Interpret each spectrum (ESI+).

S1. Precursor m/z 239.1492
57.070	84	C4H9+ loss of C6H14O6
71.086	68	C5H11+ loss of C5H12O6
73.029	157	C3H5O2+ loss of C7H18O4
87.044	51	C4H7O2+ loss of C6H16O4
89.060	999	C4H9O2+ loss of C6H14O4
97.927	53
100.112	53
109.065	59	C7H9O+ loss of C3H14O5
109.102	57	C8H13+ loss of C2H10O6
123.081	133	C8H11O+ loss of C2H12O5
133.086	289	C6H13O3+ loss of C4H10O3
133.102	50
134.075	57
139.185	50
151.097	60	C6H15O4+ loss of C4H8O2
170.995	61
175.097	62	C8H15O4+ loss of C2H8O2
195.123	254	C8H19O5+ loss of C2H4O
Which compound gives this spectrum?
Likely formula C10H22O6 ([M+H]+, ion C10H23O6+). This scan alone may not settle the call. Retention time: 3 s.
Structure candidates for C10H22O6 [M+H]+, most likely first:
- pentaethylene glycol, OCCOCCOCCOCCOCCO 0.40
- none of these 0.60

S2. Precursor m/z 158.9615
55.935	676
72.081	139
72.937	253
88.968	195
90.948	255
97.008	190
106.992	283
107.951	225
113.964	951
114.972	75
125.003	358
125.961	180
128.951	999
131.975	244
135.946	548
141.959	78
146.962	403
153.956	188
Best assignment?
Likely inorganic or metal-containing ion. Retention time: 3 s.

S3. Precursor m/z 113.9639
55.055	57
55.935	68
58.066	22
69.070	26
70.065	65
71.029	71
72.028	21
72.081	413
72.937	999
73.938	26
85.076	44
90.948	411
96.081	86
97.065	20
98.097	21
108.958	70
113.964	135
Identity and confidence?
Likely iron adduct ion: FeC2H4NO+. This scan alone may not settle the call. Retention time: 3 s.

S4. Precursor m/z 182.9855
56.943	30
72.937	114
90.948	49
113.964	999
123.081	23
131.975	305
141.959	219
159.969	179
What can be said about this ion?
Likely inorganic or metal-containing ion. Retention time: 3 s.

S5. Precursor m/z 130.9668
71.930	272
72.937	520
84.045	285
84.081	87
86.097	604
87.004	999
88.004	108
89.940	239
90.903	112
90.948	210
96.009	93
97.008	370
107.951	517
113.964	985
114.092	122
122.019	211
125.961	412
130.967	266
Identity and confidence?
Likely iron adduct ion: FeC2H5NO2+. This scan alone may not settle the call. Retention time: 4 s.

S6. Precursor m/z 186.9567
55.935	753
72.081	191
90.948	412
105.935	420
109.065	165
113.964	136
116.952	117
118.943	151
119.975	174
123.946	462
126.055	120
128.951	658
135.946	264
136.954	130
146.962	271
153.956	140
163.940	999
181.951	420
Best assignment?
Likely inorganic or metal-containing ion. Retention time: 4 s.

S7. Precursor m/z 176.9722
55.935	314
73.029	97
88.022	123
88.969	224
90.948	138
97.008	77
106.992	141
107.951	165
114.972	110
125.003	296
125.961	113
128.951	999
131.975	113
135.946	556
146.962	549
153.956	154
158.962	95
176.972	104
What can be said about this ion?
Likely inorganic or metal-containing ion. Retention time: 5 s.

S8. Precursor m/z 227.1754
80.948	69
83.086	75	C6H11+ loss of C6H12N2O2
90.977	456
95.086	62	C7H11+ loss of C5H12N2O2
100.112	999	C6H14N+ loss of C6H9NO2
109.065	91	C7H9O+ loss of C5H14N2O
109.101	62	C8H13+ loss of C4H10N2O2
123.081	140	C8H11O+ loss of C4H12N2O
128.951	91
149.817	61
163.940	268
169.086	92
186.957	110
203.939	74
209.118	74
209.156	73
209.165	318	C12H21N2O+ loss of H2O
227.176	490	precursor
Identity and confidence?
Tentative composition C12H23N2O2+. Retention time: 6 s.
Structure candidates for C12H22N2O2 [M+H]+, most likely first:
- 1,8-diazacyclotetradecane-2,7-dione, O=C1CCCCC(=O)NCCCCCCN1 0.23
- none of these 0.77

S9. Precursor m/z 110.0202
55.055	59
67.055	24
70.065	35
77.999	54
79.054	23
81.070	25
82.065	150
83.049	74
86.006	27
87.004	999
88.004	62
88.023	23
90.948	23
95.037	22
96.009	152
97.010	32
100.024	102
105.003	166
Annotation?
Likely magnesium adduct ion: MgC2H4N3O+. Retention time: 8 s.

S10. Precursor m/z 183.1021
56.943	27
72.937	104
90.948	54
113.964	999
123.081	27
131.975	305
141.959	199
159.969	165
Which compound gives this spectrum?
Likely inorganic or metal-containing ion. Retention time: 11 s.

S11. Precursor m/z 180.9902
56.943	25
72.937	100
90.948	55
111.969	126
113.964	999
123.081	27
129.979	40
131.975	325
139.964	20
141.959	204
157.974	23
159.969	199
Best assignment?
Likely inorganic or metal-containing ion. Retention time: 11 s.

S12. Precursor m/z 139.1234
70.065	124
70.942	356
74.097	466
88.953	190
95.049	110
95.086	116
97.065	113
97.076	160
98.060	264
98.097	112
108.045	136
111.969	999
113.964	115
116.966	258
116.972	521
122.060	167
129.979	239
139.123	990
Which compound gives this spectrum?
Tentative composition C8H15N2+. The call may need more than this one scan. Some main peaks are unassigned, so the spectrum may be mixed. Retention time: 12 s.

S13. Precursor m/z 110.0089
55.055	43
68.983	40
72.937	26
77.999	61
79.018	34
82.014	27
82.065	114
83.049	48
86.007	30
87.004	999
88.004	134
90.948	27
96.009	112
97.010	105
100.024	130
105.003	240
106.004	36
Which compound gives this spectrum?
Likely magnesium adduct ion: MgC3H4NO2+. Retention time: 12 s.

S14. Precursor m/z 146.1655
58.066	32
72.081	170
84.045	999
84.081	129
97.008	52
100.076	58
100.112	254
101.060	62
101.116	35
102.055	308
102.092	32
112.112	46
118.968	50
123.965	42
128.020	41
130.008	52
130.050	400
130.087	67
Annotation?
The ion is C7H20N3+. Some main peaks are unassigned, so the spectrum may be mixed. Retention time: 14 s.

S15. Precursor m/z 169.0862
81.070	457	C6H9+ loss of C3H4O3
89.060	172	C4H9O2+ loss of C5H4O
100.112	208
109.065	999	C7H9O+ loss of C2H4O2
110.060	85
111.044	305	C6H7O2+ loss of C3H6O
111.081	106	C7H11O+ loss of C2H2O2
123.081	376	C8H11O+ loss of CH2O2
124.112	187
125.060	91	C7H9O2+ loss of C2H4O
125.108	261
126.055	276
128.019	208
128.071	207
146.030	104
147.946	90
151.076	90	C9H11O2+ loss of H2O
169.086	147	precursor
What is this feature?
Likely formula C9H12O3 ([M+H]+, ion C9H13O3+). Retention time: 15 s.
Structure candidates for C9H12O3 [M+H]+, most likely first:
- 3-methyl-2-(3-oxobutyl)-2H-furan-5-one, CC(=O)CCC1OC(=O)C=C1C 0.13
- 3,5-dimethyl-5-(2-oxopropyl)furan-2-one, CC(=O)CC1(C)C=C(C)C(=O)O1 0.05
- CC(=O)CCC1=C(C)COC1=O (in silico) 0.04
- none of these 0.78

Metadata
Mass spectrometer: Q Exactive
Study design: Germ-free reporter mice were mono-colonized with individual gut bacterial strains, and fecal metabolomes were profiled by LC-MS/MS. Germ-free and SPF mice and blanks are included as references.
Run type: blank
Study: Mono-Colonized GF Reporter Mice
Accession: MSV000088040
